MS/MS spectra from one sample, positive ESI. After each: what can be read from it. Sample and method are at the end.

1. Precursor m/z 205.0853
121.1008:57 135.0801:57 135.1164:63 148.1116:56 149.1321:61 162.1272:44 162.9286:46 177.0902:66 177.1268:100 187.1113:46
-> Ion formula C12H13O3+; adduct and structure open. It comes off at 18.2 min.

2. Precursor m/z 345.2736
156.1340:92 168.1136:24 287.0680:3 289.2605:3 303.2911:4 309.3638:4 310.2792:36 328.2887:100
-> Best ion formula, uncertain: C18H37N2O4+. This ion alone may not settle the call. Some main peaks are unassigned, so the spectrum may be mixed. It comes off at 18.3 min.

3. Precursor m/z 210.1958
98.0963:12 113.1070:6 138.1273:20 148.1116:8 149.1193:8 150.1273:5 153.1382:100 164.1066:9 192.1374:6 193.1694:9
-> Ion C12H24N3+, likely [M+H]+ of C12H23N3; structure open. It comes off at 18.5 min.
Annotated peaks: 193.1694 = C12H21N2+ (NH3 lost) | 153.1382 = C9H17N2+ (C3H7N lost) | 150.1273 = C10H16N+ (C2H8N2 lost) | 138.1273 = C9H16N+ (C3H8N2 lost) | 113.1070 = C6H13N2+ (C6H11N lost) | 98.0963 = C6H12N+

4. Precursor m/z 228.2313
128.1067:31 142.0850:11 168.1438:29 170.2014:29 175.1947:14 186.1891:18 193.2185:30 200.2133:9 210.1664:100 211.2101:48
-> Best ion formula, uncertain: C14H30NO+. Some main peaks are unassigned, so the spectrum may be mixed. It comes off at 18.5 min.

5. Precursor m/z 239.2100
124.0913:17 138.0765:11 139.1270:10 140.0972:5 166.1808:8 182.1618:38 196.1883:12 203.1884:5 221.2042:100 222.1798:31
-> Best ion formula, uncertain: C14H27N2O+. This scan alone may not settle the call. Some main peaks are unassigned, so the spectrum may be mixed. It comes off at 18.6 min.

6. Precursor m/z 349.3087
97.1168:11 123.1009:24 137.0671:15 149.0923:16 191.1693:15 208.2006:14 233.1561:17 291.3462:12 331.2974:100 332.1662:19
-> Best ion formula, uncertain: C23H41O2+. Some main peaks are unassigned, so the spectrum may be mixed. It comes off at 18.7 min.

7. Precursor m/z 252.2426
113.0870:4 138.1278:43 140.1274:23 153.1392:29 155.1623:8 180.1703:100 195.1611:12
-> Ion formula C15H30N3+; adduct and structure open. This scan alone may not settle the call. Some main peaks are unassigned, so the spectrum may be mixed. It comes off at 18.7 min.

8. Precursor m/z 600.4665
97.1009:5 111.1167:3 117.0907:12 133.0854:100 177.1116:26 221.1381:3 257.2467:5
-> Likely Polidocanol, CCCCCCCCCCCCOCCOCCOCCOCCOCCOCCOCCOCCOCCO or a close isomer (C30H62O10, [M+NH4]+). Likely class: Organooxygen compounds. It comes off at 18.8 min.
Ranked candidates for C30H62O10 [M+NH4]+: Polidocanol, CCCCCCCCCCCCOCCOCCOCCOCCOCCOCCOCCOCCOCCO 0.75 | something else 0.25
Annotated peaks: 257.2467 = C16H33O2+ | 177.1116 = C8H17O4+ | 133.0854 = C6H13O3+ | 117.0907 = C6H13O2+ | 97.1009 = C7H13+

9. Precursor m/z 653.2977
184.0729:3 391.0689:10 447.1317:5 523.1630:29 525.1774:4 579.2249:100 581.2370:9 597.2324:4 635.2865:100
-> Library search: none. Formula candidates: C40H42N2NaO5+ 0.70. Top candidate: [M+Na]+ of C40H42N2O5. Under C40H42N2NaO5+: fragments: 635.2865 C40H40N2NaO4+, 597.2324 C36H34N2NaO5+, 581.2370 C36H34N2NaO4+, 579.2249 C36H32N2NaO4+, 523.1630 C32H24N2NaO4+. Neutral losses: H2O to 635.2865. It comes off at 19.0 min.

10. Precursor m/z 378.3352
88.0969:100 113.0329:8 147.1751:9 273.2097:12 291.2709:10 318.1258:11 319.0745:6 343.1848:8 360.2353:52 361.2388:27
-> Best ion formula, uncertain: C24H44NO2+. This scan alone may not settle the call. Some main peaks are unassigned, so the spectrum may be mixed. It comes off at 19.3 min.

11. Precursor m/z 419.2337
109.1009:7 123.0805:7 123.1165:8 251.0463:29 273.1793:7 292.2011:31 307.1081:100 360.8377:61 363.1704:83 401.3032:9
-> Ion C24H36O4P+, likely [M+H]+ of C24H35O4P; structure open. It comes off at 19.4 min.
Annotated peaks: 363.1704 = C20H28O4P+ (C4H8 lost) | 307.1081 = C16H20O4P+ | 251.0463 = C12H12O4P+ | 123.1165 = C9H15+ | 123.0805 = C8H11O+ | 109.1009 = C8H13+

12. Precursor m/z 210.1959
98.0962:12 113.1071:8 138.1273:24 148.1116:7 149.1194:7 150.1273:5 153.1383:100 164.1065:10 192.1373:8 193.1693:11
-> Ion C12H24N3+, likely [M+H]+ of C12H23N3; structure open. It comes off at 19.5 min.
Annotated peaks: 193.1693 = C12H21N2+ (NH3 lost) | 153.1383 = C9H17N2+ (C3H7N lost) | 150.1273 = C10H16N+ (C2H8N2 lost) | 138.1273 = C9H16N+ (C3H8N2 lost) | 113.1071 = C6H13N2+ (C6H11N lost) | 98.0962 = C6H12N+

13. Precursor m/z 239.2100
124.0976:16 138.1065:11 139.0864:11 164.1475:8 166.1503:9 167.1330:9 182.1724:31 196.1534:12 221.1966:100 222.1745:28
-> Ion formula C14H27N2O+; adduct and structure open. This scan alone may not settle the call. It comes off at 19.6 min.

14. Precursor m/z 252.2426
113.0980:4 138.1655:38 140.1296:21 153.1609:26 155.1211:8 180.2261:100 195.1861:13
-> Ion formula C15H30N3+; adduct and structure open. This scan alone may not settle the call. Some main peaks are unassigned, so the spectrum may be mixed. It comes off at 19.8 min.

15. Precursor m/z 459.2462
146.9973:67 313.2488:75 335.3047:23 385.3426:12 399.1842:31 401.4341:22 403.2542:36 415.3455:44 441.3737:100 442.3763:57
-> Best ion formula, uncertain: C21H41NaO7P+. This scan alone may not settle the call. It comes off at 20.1 min.

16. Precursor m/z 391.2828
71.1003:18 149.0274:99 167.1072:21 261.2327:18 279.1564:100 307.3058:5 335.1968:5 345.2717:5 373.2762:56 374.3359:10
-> Ion C24H39O4+, likely [M+H]+ of C24H38O4; structure open. It comes off at 20.3 min.

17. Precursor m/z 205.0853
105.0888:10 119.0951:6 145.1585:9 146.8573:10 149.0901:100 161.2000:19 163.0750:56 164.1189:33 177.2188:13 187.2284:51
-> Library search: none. No confident formula. Neutral losses: C2H2O to 163.0750. It comes off at 20.3 min.

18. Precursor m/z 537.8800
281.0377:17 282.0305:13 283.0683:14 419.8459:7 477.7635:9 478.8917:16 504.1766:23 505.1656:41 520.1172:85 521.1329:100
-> Likely inorganic or metal-containing ion. This scan alone may not settle the call. It comes off at 20.4 min.

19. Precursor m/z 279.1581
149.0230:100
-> Ion C16H23O4+, likely [M+H]+ of C16H22O4; structure open. Likely class: Benzene and substituted derivatives. It comes off at 20.6 min.
Ranked candidates for C16H22O4 [M+H]+: Dibutyl phthalate, CCCCOC(=O)c1ccccc1C(=O)OCCCC 0.30 | Diisobutyl phthalate, CC(C)COC(=O)c1ccccc1C(=O)OCC(C)C 0.06 | Octyl hydrogen phthalate, CCCCCCCCOC(=O)c1ccccc1C(=O)O 0.05 | something else 0.59
Annotated peaks: 149.0230 = C8H5O3+

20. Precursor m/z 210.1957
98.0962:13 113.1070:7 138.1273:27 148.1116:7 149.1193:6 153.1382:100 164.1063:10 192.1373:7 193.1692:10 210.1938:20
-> Ion C12H24N3+, likely [M+H]+ of C12H23N3; structure open. It comes off at 20.6 min.
Annotated peaks: 210.1938 = precursor | 193.1692 = C12H21N2+ (NH3 lost) | 153.1382 = C9H17N2+ (C3H7N lost) | 138.1273 = C9H16N+ (C3H8N2 lost) | 113.1070 = C6H13N2+ (C6H11N lost) | 98.0962 = C6H12N+

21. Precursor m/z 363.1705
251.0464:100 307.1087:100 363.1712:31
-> Ion C20H28O4P+, likely [M+H]+ of C20H27O4P; structure open. Likely class: Organic phosphoric acids and derivatives. It comes off at 20.8 min.
Ranked candidates for C20H27O4P [M+H]+: bis(4-tert-butylphenyl) hydrogen phosphate, CC(C)(C)c1ccc(OP(=O)(O)Oc2ccc(C(C)(C)C)cc2)cc1 0.28 | bis(2-tert-butylphenyl) hydrogen phosphate, CC(C)(C)c1ccccc1OP(=O)(O)Oc1ccccc1C(C)(C)C 0.08 | something else 0.64
Annotated peaks: 363.1712 = precursor | 307.1087 = C16H20O4P+ (C4H8 lost) | 251.0464 = C12H12O4P+

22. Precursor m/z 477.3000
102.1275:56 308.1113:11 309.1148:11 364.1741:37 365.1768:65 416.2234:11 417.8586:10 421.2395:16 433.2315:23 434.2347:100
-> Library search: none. No confident formula. Neutral losses: C4H8 to 421.2395. Small ions: 102.1275 C6H16N+. It comes off at 20.9 min.

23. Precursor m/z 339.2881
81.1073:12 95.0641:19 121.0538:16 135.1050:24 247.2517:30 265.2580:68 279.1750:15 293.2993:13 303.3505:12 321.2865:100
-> Ion formula C21H39O3+; adduct and structure open. This scan alone may not settle the call. Some main peaks are unassigned, so the spectrum may be mixed. It comes off at 20.9 min.

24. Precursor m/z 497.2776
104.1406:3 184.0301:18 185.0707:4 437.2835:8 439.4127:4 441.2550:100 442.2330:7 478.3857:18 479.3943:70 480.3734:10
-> Best ion formula, uncertain: C28H43NaO4P+. This ion alone may not settle the call. It comes off at 21.0 min.

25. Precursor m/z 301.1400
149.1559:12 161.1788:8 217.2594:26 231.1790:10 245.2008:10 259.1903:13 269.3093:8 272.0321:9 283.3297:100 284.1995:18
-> Best ion formula, uncertain: C16H22NaO4+. This scan alone may not settle the call. Some main peaks are unassigned, so the spectrum may be mixed. It comes off at 21.2 min.

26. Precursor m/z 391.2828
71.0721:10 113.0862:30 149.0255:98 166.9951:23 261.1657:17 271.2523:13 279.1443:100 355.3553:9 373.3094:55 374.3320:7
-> Best ion formula, uncertain: C24H39O4+. Some main peaks are unassigned, so the spectrum may be mixed. It comes off at 21.4 min.

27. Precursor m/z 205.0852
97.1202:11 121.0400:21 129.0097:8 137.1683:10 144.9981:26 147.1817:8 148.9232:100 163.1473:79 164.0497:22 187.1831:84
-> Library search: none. No confident formula. It comes off at 21.4 min.

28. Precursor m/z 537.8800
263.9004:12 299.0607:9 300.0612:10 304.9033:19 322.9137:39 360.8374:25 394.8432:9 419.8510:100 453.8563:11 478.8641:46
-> Likely inorganic or metal-containing ion. It comes off at 21.5 min.

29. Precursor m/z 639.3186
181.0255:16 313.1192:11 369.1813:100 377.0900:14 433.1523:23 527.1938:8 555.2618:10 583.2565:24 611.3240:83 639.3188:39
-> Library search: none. Formula candidates: C33H53O8P2+ 0.47. Neutral losses: CO to 611.3240, C4H8 to 583.2565. It comes off at 21.6 min.

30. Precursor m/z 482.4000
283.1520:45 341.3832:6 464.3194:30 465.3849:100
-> Ion formula C25H56NO7+; adduct and structure open. This scan alone may not settle the call. Some main peaks are unassigned, so the spectrum may be mixed. It comes off at 21.7 min.

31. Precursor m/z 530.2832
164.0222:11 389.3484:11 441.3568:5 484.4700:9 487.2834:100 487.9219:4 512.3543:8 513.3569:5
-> Ion formula C24H46NNaO8P+; adduct and structure open. This scan alone may not settle the call. It comes off at 22.0 min.

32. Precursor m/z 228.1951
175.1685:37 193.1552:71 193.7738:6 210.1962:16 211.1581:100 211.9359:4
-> Ion formula C13H26NO2+; adduct and structure open. This scan alone may not settle the call. It comes off at 22.0 min.

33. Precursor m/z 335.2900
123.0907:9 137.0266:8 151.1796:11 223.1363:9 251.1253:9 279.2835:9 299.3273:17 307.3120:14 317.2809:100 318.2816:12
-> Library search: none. No confident formula. Neutral losses: H2O to 317.2809. Small ions: 123.0907 C7H11N2+. It comes off at 22.0 min.

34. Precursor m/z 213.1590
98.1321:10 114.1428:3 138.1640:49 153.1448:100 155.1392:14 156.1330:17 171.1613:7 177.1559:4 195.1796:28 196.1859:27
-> Ion formula C11H21N2O2+; adduct and structure open. This scan alone may not settle the call. Some main peaks are unassigned, so the spectrum may be mixed. It comes off at 22.1 min.

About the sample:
Organism: Homo sapiens
MS platform: LTQ Orbitrap Velos
This injection: treatment: mock infection; method: lipidomics, positive mode, LTQ Orbitrap Velos, HSS T3 column; material: primary human airway epithelial cells; extract: MPLEx chloroform/methanol, organic phase; time: 12 h
Title: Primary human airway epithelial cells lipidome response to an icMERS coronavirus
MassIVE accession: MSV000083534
